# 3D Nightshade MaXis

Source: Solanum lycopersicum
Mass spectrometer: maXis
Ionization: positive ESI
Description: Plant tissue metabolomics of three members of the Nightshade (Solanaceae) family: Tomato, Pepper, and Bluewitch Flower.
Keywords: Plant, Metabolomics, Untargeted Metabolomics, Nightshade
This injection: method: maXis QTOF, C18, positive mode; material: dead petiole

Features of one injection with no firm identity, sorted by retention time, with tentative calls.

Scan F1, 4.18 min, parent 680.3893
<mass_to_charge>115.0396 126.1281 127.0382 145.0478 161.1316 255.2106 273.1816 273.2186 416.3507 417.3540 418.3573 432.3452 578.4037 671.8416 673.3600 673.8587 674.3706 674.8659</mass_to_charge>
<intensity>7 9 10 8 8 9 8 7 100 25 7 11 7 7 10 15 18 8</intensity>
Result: No confident formula. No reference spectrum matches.

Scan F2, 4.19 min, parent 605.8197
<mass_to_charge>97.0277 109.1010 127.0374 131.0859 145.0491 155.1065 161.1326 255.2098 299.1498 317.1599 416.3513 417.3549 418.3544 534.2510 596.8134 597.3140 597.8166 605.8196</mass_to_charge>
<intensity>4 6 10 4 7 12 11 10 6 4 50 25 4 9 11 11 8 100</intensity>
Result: Small ions: 131.0859 C10H11+, 109.1010 C8H13+. No confident formula. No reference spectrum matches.

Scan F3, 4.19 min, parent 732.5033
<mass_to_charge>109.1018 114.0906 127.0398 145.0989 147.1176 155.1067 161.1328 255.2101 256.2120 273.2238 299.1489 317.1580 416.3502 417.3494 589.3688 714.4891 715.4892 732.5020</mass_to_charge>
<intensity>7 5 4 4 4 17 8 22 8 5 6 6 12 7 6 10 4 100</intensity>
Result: Ion formula probably C42H70NO9+. Confidence 0.67.
Peak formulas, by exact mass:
  732.5020 precursor
  714.4891 C42H68NO8+ (loss of H2O)
  589.3688 C34H53O8+ (loss of C8H17NO)
  417.3494 C31H45+
  317.1580 C15H25O7+
  299.1489 C15H23O6+
  155.1067 C9H15O2+
  114.0906 C6H12NO+
  109.1018 C8H13+

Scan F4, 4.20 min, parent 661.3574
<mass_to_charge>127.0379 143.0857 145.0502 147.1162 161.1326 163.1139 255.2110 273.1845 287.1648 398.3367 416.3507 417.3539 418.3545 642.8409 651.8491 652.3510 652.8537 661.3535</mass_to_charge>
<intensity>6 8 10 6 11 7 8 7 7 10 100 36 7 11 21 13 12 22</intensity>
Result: Small ions: 143.0857 C11H11+. No confident formula. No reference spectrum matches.

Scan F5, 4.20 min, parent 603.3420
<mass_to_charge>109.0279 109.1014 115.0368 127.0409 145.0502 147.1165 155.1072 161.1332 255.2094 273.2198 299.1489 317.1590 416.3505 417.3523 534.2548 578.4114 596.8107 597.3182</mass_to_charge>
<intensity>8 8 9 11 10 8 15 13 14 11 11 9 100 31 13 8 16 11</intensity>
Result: Small ions: 109.1014 C8H13+. No confident formula. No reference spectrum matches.

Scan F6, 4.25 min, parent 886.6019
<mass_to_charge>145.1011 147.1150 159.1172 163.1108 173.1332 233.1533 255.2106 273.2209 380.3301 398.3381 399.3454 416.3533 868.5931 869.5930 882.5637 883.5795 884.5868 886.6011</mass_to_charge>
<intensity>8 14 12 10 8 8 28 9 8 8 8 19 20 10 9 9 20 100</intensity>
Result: Losses from the precursor: H2O to 868.5931. Small ions: 173.1332 C13H17+, 159.1172 C12H15+, 145.1011 C11H13+. No confident formula. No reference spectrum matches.

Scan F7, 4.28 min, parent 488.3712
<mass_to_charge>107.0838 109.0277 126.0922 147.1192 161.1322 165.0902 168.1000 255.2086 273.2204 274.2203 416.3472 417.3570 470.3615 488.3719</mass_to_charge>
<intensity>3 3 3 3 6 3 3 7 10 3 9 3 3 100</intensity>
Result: Ion formula probably C30H50NO4+. Confidence 0.80.
Peak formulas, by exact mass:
  488.3719 precursor
  470.3615 C30H48NO3+ (loss of H2O)
  165.0902 C10H13O2+
  126.0922 C7H12NO+
  109.0277 C6H5O2+
Candidates, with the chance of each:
  CC1CCC2(OC1)OC1CC3C4CCC5CC(OC(=O)C(C)N)CCC5(C)C4CCC3(C)C1C2C as [M+H]+, p=0.34
  C=CC(=O)OC1CCC2(C)C(CCC3C2CCC2(C)C3CC3OC4(CCC(C)CO4)C(C)C32)C1 as [M+NH4]+, p=0.04
  not listed, p=0.62

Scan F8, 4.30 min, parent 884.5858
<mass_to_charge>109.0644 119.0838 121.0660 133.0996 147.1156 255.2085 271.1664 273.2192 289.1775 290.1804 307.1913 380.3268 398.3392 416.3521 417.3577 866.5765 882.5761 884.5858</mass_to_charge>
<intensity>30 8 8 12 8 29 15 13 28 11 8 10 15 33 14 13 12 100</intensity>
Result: Losses from the precursor: H2O to 866.5765. No confident formula. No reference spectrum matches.

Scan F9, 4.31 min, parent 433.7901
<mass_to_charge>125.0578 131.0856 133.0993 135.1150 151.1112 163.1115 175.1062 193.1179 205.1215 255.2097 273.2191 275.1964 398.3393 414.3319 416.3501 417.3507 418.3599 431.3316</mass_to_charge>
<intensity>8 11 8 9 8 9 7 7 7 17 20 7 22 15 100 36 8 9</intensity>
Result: Small ions: 131.0856 C10H11+. No confident formula. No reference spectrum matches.

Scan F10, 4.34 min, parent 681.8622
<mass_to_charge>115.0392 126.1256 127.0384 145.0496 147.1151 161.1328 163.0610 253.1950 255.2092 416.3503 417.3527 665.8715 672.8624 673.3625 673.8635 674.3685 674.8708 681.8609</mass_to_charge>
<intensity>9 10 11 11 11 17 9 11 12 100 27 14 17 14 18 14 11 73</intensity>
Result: Small ions: 115.0392 C5H7O3+. No confident formula. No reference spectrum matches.

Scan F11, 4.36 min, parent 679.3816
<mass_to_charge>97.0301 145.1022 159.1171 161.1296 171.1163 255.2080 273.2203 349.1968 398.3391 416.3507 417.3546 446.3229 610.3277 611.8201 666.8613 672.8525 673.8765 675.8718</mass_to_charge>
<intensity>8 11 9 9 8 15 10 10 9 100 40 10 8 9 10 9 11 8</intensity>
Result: Small ions: 159.1171 C12H15+, 145.1022 C11H13+. No confident formula. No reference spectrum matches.

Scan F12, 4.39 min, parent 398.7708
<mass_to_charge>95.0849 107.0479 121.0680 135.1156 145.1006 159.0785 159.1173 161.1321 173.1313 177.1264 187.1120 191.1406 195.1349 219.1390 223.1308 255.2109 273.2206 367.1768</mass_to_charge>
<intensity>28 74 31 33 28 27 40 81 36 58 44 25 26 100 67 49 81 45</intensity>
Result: Small ions: 159.1173 C12H15+. No confident formula. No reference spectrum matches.

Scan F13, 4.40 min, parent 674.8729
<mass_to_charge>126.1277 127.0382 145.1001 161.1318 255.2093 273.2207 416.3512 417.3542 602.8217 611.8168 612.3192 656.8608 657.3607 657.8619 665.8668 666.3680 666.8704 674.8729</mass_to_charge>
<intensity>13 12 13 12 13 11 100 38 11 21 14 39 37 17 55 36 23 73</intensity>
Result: Losses from the precursor: H2O to 656.8608. No confident formula. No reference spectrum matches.

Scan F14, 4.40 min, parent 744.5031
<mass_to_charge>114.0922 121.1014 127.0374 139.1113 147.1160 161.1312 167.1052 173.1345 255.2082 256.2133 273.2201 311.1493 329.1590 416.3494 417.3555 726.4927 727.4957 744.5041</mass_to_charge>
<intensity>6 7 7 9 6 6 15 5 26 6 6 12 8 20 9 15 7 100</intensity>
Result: Losses from the precursor: H2O to 726.4927. Small ions: 121.1014 C9H13+, 114.0922 C6H12NO+. No confident formula. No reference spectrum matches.

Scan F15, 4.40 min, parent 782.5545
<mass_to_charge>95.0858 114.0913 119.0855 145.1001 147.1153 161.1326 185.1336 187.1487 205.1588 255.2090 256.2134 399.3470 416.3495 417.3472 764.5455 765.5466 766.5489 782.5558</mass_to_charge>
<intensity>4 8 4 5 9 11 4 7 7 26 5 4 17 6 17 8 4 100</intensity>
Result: Losses from the precursor: H2O to 764.5455. Small ions: 119.0855 C9H11+, 95.0858 C7H11+. No confident formula. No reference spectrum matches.

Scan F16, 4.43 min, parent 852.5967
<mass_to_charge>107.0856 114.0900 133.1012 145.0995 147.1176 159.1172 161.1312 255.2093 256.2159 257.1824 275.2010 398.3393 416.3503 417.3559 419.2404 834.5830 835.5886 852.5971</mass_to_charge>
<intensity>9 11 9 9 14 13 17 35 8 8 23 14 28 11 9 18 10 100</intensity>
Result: Losses from the precursor: H2O to 834.5830. Small ions: 159.1172 C12H15+, 133.1012 C10H13+, 107.0856 C8H11+. No confident formula. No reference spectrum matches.

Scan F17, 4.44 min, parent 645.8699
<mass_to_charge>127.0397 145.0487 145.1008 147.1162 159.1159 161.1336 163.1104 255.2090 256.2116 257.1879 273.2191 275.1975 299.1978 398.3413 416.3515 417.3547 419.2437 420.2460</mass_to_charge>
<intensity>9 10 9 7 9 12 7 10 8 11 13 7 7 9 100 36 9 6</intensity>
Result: Small ions: 145.1008 C11H13+. No confident formula. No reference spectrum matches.

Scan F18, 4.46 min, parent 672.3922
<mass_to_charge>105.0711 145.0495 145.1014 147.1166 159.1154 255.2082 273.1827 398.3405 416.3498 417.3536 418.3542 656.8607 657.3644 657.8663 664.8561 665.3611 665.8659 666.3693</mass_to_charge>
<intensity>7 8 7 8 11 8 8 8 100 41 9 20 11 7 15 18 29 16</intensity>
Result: Small ions: 145.1014 C11H13+, 105.0711 C8H9+. No confident formula. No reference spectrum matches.

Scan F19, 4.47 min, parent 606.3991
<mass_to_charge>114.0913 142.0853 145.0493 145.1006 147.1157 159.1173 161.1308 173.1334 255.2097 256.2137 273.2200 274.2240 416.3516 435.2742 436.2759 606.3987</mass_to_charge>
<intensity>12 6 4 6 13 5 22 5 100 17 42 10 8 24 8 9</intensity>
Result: Ion formula probably C34H56NO8+. Class: Steroids and steroid derivatives. Confidence 0.76.
Peak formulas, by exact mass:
  606.3987 precursor
  435.2742 C25H39O6+ (loss of C9H17NO2)
  173.1334 C13H17+
  159.1173 C12H15+
  145.1006 C11H13+
  142.0853 C7H12NO2+
  114.0913 C6H12NO+

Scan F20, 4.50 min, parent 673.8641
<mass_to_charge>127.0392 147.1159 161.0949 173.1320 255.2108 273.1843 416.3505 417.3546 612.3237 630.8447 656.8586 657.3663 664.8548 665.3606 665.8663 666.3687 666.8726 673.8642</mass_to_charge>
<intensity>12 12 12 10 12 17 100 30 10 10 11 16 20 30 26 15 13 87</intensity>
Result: No confident formula. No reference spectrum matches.

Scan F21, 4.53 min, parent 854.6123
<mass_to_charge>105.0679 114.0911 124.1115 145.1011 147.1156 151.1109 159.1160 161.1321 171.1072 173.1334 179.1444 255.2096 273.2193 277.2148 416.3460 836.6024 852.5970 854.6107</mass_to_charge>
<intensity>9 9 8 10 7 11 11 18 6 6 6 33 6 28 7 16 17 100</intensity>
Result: Losses from the precursor: H2O to 836.6024. Small ions: 173.1334 C13H17+, 145.1011 C11H13+. No confident formula. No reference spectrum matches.

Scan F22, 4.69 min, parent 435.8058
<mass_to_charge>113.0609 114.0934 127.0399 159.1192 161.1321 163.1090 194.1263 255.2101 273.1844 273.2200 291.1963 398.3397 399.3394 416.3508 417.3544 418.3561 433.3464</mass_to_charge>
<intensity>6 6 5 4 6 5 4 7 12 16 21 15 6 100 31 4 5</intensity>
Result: Small ions: 113.0609 C6H9O2+. No confident formula. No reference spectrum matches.

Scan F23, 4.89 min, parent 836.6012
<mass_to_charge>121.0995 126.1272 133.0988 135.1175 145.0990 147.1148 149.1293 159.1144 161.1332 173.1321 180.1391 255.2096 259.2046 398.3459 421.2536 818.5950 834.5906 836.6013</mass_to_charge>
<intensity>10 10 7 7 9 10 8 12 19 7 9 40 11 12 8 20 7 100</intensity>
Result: Ion formula probably C51H82NO8+. Confidence 0.70.
Peak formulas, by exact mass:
  836.6013 precursor
  818.5950 C51H80NO7+ (loss of H2O)
  421.2536 C31H33O+
  259.2046 C18H27O+
  180.1391 C11H18NO+
  173.1321 C13H17+
  135.1175 C10H15+

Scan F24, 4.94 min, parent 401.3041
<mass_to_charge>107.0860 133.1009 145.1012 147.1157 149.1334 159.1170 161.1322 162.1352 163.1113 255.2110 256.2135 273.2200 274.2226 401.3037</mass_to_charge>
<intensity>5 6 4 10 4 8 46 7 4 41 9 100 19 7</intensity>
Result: Likely formula C26H40O3 ([M+H]+, ion C26H41O3+). Confidence 0.87.
Peak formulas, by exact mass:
  401.3037 precursor
  163.1113 C11H15O+
  159.1170 C12H15+
  149.1334 C11H17+
  145.1012 C11H13+
  133.1009 C10H13+
  107.0860 C8H11+
Candidates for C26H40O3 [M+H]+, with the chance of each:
  CC=C=CC1(O)OC2CC3C4CCC5CC(O)CCC5(C)C4CCC3(C)C2C1C, p=0.08
  CC12CCC(=O)CC1CCC1C2CCC2(C)C(OC(=O)C3CCCCC3)CCC12, p=0.08
  CC1C2C(CC3C4CCC5CC(O)CCC5(C)C4CCC32C)OC12CCC=CO2 (in silico), p=0.07
  C=CCCCCC(=O)OC1CCC2(C)C(CCC3C4CCC(=O)C4(C)CCC32)C1, p=0.03
  not listed, p=0.74

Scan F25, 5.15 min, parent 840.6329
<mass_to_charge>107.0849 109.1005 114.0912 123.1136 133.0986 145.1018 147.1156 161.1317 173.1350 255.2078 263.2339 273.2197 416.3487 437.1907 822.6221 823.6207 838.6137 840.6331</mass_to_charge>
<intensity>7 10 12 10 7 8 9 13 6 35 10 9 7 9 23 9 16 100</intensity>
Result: Losses from the precursor: H2O to 822.6221. Small ions: 145.1018 C11H13+. No confident formula. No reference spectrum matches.
